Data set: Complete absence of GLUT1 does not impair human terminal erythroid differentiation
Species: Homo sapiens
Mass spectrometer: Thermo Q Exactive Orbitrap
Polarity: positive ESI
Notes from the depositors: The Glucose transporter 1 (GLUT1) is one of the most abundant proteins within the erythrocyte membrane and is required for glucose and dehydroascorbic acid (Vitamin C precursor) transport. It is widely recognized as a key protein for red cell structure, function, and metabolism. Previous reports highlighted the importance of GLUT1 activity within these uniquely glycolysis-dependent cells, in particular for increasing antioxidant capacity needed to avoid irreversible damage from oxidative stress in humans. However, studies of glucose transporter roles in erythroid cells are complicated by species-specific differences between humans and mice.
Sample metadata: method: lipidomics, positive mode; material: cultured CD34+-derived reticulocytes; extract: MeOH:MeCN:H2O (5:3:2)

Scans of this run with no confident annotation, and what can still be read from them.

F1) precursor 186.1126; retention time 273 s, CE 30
    mz 74.072 abund 43
    mz 168.102 abund 48 [C9H14NO2+ (H2O lost)]
    mz 186.112 abund 100 [C9H16NO3+ (precursor)]
Assignment: Best ion formula, uncertain: C9H16NO3+. This scan alone may not settle the call. The spectrum may be mixed.
Structure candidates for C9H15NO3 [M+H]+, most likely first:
Ecgonine, CN1C2CCC1C(C(=O)O)C(O)C2 0.33
none of these 0.67

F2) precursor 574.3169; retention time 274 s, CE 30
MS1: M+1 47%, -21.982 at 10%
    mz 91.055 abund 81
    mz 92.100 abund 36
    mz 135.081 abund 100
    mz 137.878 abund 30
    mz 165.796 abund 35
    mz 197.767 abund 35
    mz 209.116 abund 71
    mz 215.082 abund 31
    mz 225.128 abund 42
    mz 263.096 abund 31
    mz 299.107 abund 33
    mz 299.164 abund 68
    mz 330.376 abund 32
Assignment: [M+NH4]+ of C35H40O6; best candidate, uncertain: CC(C)(c1ccc(OCC(O)COCc2ccccc2)cc1)c1ccc(OCC(O)COCc2ccccc2)cc1.

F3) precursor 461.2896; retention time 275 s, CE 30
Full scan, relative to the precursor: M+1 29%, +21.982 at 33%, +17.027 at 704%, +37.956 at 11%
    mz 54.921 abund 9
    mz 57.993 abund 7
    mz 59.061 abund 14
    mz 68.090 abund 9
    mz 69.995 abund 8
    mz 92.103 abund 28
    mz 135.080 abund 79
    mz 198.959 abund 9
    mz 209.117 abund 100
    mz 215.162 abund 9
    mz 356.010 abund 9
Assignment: Best ion formula, uncertain: C27H41O6+. Another ion of the same compound would help confirm this.

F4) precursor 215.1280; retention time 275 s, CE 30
    mz 81.110 abund 60
    mz 83.086 abund 100 [C6H11+ (C5H8O4 lost)]
    mz 98.984 abund 76
    mz 109.065 abund 71 [C7H9O+ (C4H10O3 lost)]
    mz 123.080 abund 53 [C8H11O+ (C3H8O3 lost)]
    mz 150.879 abund 71
Assignment: Composition C11H19O4+; not identified further. This scan alone may not settle the call. The spectrum may be mixed.
Structure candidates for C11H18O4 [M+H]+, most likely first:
dimethyl 2-(2,3-dimethylbut-3-en-2-yl)propanedioate, C=C(C)C(C)(C)C(C(=O)OC)C(=O)OC 0.11
COC(=O)C1(C(C)(C)O)CC2CCC1O2 0.06
4-(2-methoxyacetyl)-2,2,5,5-tetramethyloxolan-3-one, COCC(=O)C1C(=O)C(C)(C)OC1(C)C 0.04
none of these 0.79

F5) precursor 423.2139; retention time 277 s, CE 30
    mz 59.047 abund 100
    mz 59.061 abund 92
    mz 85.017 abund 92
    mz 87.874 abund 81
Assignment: Composition C24H32NaO5+; not identified further. Another ion of the same compound would help confirm this. Much of the strong signal is not assigned to this ion. The spectrum may be mixed.

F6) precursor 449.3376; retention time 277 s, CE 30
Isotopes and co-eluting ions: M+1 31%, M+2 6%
    mz 53.812 abund 7
    mz 59.061 abund 100 [C2H7N2+]
    mz 59.804 abund 7
    mz 104.228 abund 7
    mz 112.161 abund 10
    mz 115.277 abund 8
    mz 135.081 abund 12 [C9H11O+]
    mz 176.449 abund 8
    mz 411.396 abund 9
Assignment: Best ion formula, uncertain: C26H45N2O4+.

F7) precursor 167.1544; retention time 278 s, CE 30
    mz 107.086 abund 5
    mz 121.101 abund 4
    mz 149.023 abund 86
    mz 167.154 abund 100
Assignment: Best ion formula, uncertain: C10H19N2+. The call may need more than this one scan. The spectrum may be mixed.

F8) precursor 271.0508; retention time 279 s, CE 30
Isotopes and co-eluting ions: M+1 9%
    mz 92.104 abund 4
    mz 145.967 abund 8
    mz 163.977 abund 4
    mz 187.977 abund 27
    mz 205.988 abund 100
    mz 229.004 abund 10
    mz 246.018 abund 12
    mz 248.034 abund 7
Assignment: Reads as inorganic or metal-containing ion.

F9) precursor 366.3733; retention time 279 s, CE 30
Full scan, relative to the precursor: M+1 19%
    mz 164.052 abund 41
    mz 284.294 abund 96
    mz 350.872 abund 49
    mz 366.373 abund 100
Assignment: Best ion formula, uncertain: C24H48NO+. This scan alone may not settle the call.

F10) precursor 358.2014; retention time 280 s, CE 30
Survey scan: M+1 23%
    mz 135.080 abund 17 [C9H11O+]
    mz 161.096 abund 18 [C11H13O+ (C10H15NO3 lost)]
    mz 191.107 abund 100 [C12H15O2+ (C9H13NO2 lost)]
    mz 358.201 abund 8 [C21H28NO4+ (precursor)]
Assignment: [M+NH4]+ of C21H24O4, probably Bisphenol A diglycidyl ether, CC(C)(c1ccc(OCC2CO2)cc1)c1ccc(OCC2CO2)cc1. Class: Benzene and substituted derivatives.
Structure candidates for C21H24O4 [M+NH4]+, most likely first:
Bisphenol A diglycidyl ether, CC(C)(c1ccc(OCC2CO2)cc1)c1ccc(OCC2CO2)cc1 0.89
none of these 0.11

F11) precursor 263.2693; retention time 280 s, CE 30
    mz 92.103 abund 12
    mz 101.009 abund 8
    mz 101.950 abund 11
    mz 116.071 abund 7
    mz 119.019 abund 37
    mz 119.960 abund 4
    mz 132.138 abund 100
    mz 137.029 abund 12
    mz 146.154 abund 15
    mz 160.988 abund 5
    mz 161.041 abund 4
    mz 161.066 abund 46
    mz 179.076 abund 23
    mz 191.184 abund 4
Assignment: Best ion formula, uncertain: C14H35N2O2+. Much of the strong signal is not assigned to this ion. The spectrum may be mixed.

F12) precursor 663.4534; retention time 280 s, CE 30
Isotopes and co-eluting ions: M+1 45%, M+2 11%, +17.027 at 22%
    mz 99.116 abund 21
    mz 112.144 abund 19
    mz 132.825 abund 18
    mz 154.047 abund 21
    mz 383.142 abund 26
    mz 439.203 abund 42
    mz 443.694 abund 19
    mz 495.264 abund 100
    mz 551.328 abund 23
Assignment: Composition C42H64O4P+; not identified further. This scan alone may not settle the call.

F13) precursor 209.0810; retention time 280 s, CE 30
    mz 107.050 abund 7 [C7H7O+ (C4H6O3 lost)]
    mz 135.080 abund 100 [C9H11O+ (C2H2O3 lost)]
    mz 149.023 abund 27 [C8H5O3+ (C3H8O lost)]
Assignment: Likely formula C11H12O4 ([M+H]+, ion C11H13O4+). The spectrum may be mixed.

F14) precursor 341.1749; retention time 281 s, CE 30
    mz 54.976 abund 9
    mz 74.041 abund 10
    mz 92.104 abund 24
    mz 95.086 abund 14 [C7H11+]
    mz 112.985 abund 11
    mz 115.889 abund 13
    mz 135.081 abund 22 [C9H11O+]
    mz 161.184 abund 12
    mz 173.096 abund 100 [C12H13O+ (C9H12O3 lost)]
    mz 299.061 abund 30
Assignment: [M+H]+ of C21H24O4, probably Bisphenol A diglycidyl ether, CC(C)(c1ccc(OCC2CO2)cc1)c1ccc(OCC2CO2)cc1. The spectrum may be mixed.
Structure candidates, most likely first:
Bisphenol A diglycidyl ether, CC(C)(c1ccc(OCC2CO2)cc1)c1ccc(OCC2CO2)cc1 as [M+H]+ 0.82
Bisphenol A (2,3-dihydroxypropyl) glycidyl ether, CC(C)(c1ccc(OCC(O)CO)cc1)c1ccc(OCC2CO2)cc1 as [M+H-H2O]+ 0.03
none of these 0.15

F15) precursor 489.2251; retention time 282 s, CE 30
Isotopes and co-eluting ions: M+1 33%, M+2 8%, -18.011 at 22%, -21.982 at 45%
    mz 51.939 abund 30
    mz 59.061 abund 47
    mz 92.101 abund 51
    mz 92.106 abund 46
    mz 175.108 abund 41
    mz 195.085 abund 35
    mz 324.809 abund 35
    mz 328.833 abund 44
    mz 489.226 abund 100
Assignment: Composition C28H34NaO6+; not identified further. Another ion of the same compound would help confirm this. Much of the strong signal is not assigned to this ion.

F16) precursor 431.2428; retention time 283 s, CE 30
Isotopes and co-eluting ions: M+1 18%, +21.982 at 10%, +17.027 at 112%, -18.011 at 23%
    mz 59.061 abund 18
    mz 135.081 abund 100 [C9H11O+]
    mz 161.096 abund 30 [C11H13O+]
    mz 191.107 abund 23 [C12H15O2+]
    mz 209.117 abund 59 [C12H17O3+]
    mz 357.796 abund 9
    mz 381.951 abund 9
Assignment: Likely formula C25H34O6 ([M+H]+, ion C25H35O6+). Class: Benzene and substituted derivatives.

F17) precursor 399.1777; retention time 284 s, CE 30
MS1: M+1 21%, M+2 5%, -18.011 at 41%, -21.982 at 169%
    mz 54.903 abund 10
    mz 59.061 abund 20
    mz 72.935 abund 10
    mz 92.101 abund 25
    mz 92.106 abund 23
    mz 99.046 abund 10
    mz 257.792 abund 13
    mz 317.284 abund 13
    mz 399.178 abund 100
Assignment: Composition C21H28NaO6+; not identified further. Another ion of the same compound would help confirm this. Much of the strong signal is not assigned to this ion.

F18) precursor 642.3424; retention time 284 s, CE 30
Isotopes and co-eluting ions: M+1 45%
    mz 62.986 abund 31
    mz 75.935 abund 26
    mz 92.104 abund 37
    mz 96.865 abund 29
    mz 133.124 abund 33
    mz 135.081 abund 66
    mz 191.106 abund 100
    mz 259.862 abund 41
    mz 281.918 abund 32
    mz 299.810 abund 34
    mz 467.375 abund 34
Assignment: Likely formula C39H44O7 ([M+NH4]+, ion C39H48NO7+). Much of the strong signal is not assigned to this ion.

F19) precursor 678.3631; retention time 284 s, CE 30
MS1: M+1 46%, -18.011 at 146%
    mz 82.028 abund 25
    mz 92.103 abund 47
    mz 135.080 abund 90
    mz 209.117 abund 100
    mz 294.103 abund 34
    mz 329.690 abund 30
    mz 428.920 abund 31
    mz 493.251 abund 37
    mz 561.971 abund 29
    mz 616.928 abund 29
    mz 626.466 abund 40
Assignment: Composition C39H52NO9+; not identified further. This scan alone may not settle the call.
